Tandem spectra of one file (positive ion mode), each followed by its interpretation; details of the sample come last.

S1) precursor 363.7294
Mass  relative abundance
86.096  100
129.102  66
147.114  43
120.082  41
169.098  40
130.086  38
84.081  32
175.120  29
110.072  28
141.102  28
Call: Low-mass fragments fit 120.082 C8H10N+, 86.096 C5H12N+, 84.081 C5H10N+. No formula scored well. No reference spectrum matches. RT = 3.4 min

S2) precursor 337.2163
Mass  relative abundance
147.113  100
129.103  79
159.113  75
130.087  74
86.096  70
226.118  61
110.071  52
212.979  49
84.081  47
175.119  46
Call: Low-mass fragments fit 147.113 C6H15N2O2+, 130.087 C6H12NO2+, 129.103 C6H13N2O+, 110.071 C5H8N3+, 86.096 C5H12N+, 84.081 C5H10N+. No formula scored well. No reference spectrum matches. RT = 3.3 min

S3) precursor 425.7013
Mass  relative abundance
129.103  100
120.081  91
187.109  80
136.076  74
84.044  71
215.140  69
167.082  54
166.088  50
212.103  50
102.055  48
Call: Low-mass fragments fit 120.081 C8H10N+, 102.055 C4H8NO2+, 84.044 C4H6NO+. No formula scored well. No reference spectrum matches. RT = 3.3 min

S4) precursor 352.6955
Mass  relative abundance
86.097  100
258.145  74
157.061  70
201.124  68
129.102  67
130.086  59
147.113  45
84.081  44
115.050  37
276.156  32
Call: Low-mass fragments fit 147.113 C6H15N2O2+, 115.050 C4H7N2O2+, 86.097 C5H12N+, 84.081 C5H10N+. No formula scored well. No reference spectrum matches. RT = 3.2 min

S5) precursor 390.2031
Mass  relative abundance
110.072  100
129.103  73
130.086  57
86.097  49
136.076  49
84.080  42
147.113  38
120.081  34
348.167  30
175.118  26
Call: Low-mass fragments fit 147.113 C6H15N2O2+, 136.076 C8H10NO+, 129.103 C6H13N2O+, 120.081 C8H10N+, 86.097 C5H12N+, 84.080 C5H10N+. Ranked ion formulas (unconfirmed): C20H28N3O5+ (79% of fragment height). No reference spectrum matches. RT = 3.2 min

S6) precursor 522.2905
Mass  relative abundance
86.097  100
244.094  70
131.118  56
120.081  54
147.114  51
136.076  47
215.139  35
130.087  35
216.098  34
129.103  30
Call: Low-mass fragments fit 136.076 C8H10NO+, 130.087 C6H12NO2+, 120.081 C8H10N+, 86.097 C5H12N+. No formula scored well. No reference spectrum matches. RT = 3.5 min

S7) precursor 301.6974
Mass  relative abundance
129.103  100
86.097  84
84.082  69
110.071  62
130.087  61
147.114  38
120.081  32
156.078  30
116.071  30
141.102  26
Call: Low-mass fragments fit 86.097 C5H12N+, 84.082 C5H10N+. No formula scored well. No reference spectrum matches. RT = 3.3 min

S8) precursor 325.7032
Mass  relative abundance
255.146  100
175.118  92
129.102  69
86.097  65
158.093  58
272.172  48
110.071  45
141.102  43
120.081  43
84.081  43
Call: Low-mass fragments fit 120.081 C8H10N+, 110.071 C5H8N3+, 86.097 C5H12N+, 84.081 C5H10N+. No formula scored well. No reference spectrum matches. RT = 3.2 min

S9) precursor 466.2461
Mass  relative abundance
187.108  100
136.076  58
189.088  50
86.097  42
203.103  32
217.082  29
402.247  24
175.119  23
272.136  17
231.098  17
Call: Low-mass fragments fit 86.097 C5H12N+. No formula scored well. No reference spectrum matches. RT = 3.5 min

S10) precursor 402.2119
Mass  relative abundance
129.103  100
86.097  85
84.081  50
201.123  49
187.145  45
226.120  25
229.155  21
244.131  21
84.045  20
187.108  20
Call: Low-mass fragments fit 129.103 C6H13N2O+, 86.097 C5H12N+, 84.081 C5H10N+, 84.045 C4H6NO+. No formula scored well. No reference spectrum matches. RT = 3.4 min

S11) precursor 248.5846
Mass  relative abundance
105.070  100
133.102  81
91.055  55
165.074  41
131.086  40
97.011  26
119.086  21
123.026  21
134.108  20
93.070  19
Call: No formula scored well. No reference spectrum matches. RT = 3.5 min

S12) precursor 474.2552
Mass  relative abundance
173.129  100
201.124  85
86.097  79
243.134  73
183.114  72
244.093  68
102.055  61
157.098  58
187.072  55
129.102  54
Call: Low-mass fragments fit 157.098 C7H13N2O2+, 102.055 C4H8NO2+, 86.097 C5H12N+. No formula scored well. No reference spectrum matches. RT = 3.5 min

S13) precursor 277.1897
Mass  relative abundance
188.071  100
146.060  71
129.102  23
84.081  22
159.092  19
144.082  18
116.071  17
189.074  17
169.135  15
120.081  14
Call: Low-mass fragments fit 169.135 C9H17N2O+, 159.092 C10H11N2+, 120.081 C8H10N+, 116.071 C5H10NO2+, 84.081 C5H10N+. No formula scored well. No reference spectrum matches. RT = 3.4 min

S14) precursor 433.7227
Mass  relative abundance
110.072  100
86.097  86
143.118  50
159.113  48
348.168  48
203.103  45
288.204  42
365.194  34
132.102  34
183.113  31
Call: Low-mass fragments fit 159.113 C7H15N2O2+, 110.072 C5H8N3+, 86.097 C5H12N+. No formula scored well. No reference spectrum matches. RT = 3.4 min

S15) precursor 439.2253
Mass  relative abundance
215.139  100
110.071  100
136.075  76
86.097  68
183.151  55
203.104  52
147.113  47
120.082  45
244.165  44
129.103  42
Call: Low-mass fragments fit 147.113 C6H15N2O2+, 129.103 C6H13N2O+, 120.082 C8H10N+, 110.071 C5H8N3+, 86.097 C5H12N+. No formula scored well. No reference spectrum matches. RT = 3.3 min

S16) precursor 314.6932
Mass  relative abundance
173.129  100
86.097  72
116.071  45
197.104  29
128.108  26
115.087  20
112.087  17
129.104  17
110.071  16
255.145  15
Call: Low-mass fragments fit 112.087 C5H10N3+, 110.071 C5H8N3+, 86.097 C5H12N+. No formula scored well. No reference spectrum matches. RT = 3.3 min

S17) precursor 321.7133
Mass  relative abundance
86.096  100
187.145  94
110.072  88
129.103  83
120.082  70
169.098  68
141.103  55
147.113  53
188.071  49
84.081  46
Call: Low-mass fragments fit 120.082 C8H10N+, 86.096 C5H12N+, 84.081 C5H10N+. No formula scored well. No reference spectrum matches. RT = 3.6 min

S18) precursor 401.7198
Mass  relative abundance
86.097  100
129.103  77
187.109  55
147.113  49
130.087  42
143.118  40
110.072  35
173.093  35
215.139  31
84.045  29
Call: Low-mass fragments fit 147.113 C6H15N2O2+, 129.103 C6H13N2O+, 86.097 C5H12N+, 84.045 C4H6NO+. No formula scored well. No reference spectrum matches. RT = 3.3 min

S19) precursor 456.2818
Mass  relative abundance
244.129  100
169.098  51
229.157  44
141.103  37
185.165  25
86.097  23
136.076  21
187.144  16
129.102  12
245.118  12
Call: Likely formula C21H37N5O6 ([M+H]+, ion C21H38N5O6+). (p = 0.71). RT = 3.4 min.
Annotated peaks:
  m/z 86.097 C5H12N+
  m/z 129.102 C6H13N2O+
  m/z 136.076 C8H10NO+
  m/z 141.103 C7H13N2O+
  m/z 169.098 C8H13N2O2+
  m/z 185.165 C10H21N2O+
  m/z 244.129 C10H18N3O4+
  m/z 245.118 C15H17O3+

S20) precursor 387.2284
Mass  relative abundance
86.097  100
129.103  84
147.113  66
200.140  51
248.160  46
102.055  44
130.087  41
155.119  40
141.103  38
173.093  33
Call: Low-mass fragments fit 173.093 C7H13N2O3+, 155.119 C8H15N2O+, 147.113 C6H15N2O2+, 130.087 C6H12NO2+, 129.103 C6H13N2O+, 102.055 C4H8NO2+, 86.097 C5H12N+. Ranked ion formulas (unconfirmed): C22H31N2O4+ (81% of fragment height). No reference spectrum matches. RT = 3.3 min

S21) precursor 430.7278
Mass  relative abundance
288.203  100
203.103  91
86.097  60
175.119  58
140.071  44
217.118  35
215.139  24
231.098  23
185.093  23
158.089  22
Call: Low-mass fragments fit 86.097 C5H12N+. No formula scored well. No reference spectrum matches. RT = 3.4 min

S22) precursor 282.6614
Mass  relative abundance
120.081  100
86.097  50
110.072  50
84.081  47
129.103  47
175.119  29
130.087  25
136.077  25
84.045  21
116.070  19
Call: No formula scored well. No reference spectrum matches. RT = 3.3 min

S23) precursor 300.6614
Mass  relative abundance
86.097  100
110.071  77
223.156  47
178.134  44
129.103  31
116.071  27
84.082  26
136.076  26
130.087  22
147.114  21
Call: Low-mass fragments fit 86.097 C5H12N+, 84.082 C5H10N+. No formula scored well. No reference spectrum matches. RT = 3.4 min

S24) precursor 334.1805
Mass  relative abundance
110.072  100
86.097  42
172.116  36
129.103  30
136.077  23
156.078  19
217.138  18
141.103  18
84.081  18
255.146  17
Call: Likely formula C14H27N3O4S ([M+H]+, ion C14H28N3O4S+). This scan alone may not settle the call. (p = 0.84). RT = 3.3 min.
Ranked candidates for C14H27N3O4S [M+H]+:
  Ala-Ile-Met, CCC(C)C(NC(=O)C(C)N)C(=O)NC(CCSC)C(=O)O (0.26)
  Ala-Leu-Met, CSCCC(NC(=O)C(CC(C)C)NC(=O)C(C)N)C(=O)O (0.07)
  other (0.67)
Annotated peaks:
  m/z 84.081 C5H10N+
  m/z 86.097 C5H12N+
  m/z 110.072 C5H8N3+
  m/z 129.103 C6H13N2O+
  m/z 136.077 C8H10NO+
  m/z 141.103 C7H13N2O+
  m/z 156.078 C6H10N3O2+
  m/z 172.116 C9H18NS+
  m/z 217.138 C10H21N2OS+
  m/z 255.146 C13H21NO4+•

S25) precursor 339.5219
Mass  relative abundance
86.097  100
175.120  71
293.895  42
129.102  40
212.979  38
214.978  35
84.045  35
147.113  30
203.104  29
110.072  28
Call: Low-mass fragments fit 86.097 C5H12N+, 84.045 C4H6NO+. No formula scored well. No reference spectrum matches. RT = 3.4 min

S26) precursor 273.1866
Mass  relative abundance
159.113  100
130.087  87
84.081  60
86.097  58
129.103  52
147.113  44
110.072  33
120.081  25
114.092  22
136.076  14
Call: Low-mass fragments fit 110.072 C5H8N3+, 86.097 C5H12N+, 84.081 C5H10N+. No formula scored well. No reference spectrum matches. RT = 3.3 min

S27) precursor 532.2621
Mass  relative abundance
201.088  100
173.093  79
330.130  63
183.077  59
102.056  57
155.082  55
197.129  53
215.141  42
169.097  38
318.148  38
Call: Best ion formula, uncertain: C22H38N5O10+. (p = 0.56). RT = 3.2 min.
Ranked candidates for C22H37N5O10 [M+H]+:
  CCC(C)C(N)C(=O)NC(C)C(=O)NC(CCC(=O)O)C(=O)NC(CCC(=O)O)C(=O)NC(C)C(=O)O (0.09)
  CC(C)CC(N)C(=O)NC(CCC(=O)O)C(=O)NC(CCC(=O)O)C(=O)NC(C)C(=O)NC(C)C(=O)O (in silico) (0.06)
  CCCC(=O)NC(C)C(=O)NC(CCC(=O)NC(CCCC(N)C(=O)O)C(=O)NC(C)C(=O)O)C(=O)O (0.04)
  other (0.81)
Annotated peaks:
  m/z 102.056 C4H8NO2+
  m/z 155.082 C7H11N2O2+
  m/z 169.097 C8H13N2O2+
  m/z 173.093 C7H13N2O3+
  m/z 183.077 C8H11N2O3+
  m/z 197.129 C10H17N2O2+
  m/z 201.088 C8H13N2O4+
  m/z 215.141 C10H19N2O3+
  m/z 318.148 C18H22O5+•
  m/z 330.130 C13H20N3O7+

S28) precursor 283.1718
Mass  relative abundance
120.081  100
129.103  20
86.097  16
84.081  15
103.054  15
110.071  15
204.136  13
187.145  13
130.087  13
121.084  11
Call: Low-mass fragments fit 110.071 C5H8N3+. No formula scored well. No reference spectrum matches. RT = 3.5 min

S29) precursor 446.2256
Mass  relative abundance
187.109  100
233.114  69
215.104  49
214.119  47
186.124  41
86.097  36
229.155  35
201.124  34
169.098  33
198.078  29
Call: Likely formula C18H31N5O8 ([M+H]+, ion C18H32N5O8+). (p = 0.90). RT = 3.4 min.
Ranked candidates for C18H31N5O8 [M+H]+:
  CC(C)C(NC(=O)C(CC(=O)O)NC(=O)C(NC(=O)CNC(=O)CN)C(C)C)C(=O)O (in silico) (0.07)
  CC(C)C(NC(=O)C(CC(=O)O)NC(=O)C(NC(=O)C(N)CC(N)=O)C(C)C)C(=O)O (in silico) (0.03)
  other (0.90)
Annotated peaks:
  m/z 86.097 C5H12N+
  m/z 169.098 C8H13N2O2+
  m/z 186.124 C8H16N3O2+
  m/z 187.109 C8H15N2O3+
  m/z 201.124 C9H17N2O3+
  m/z 214.119 C9H16N3O3+
  m/z 215.104 C9H15N2O4+
  m/z 229.155 C11H21N2O3+
  m/z 233.114 C9H17N2O5+

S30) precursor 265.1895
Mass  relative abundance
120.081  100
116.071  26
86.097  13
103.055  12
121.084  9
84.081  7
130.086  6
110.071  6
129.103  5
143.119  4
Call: Low-mass fragments fit 129.103 C6H13N2O+, 120.081 C8H10N+, 116.071 C5H10NO2+, 86.097 C5H12N+, 84.081 C5H10N+. No formula scored well. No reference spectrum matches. RT = 3.4 min

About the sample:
Organism: Kyphosus
MS platform: maXis
Gut section: midgut 2
Method: polar C18, ESI positive, DDA, maXis HD
Material: gut digesta
Extract: 50% MeOH/H2O
Data set: Fishgut Samples from Kona June 2019
Accession: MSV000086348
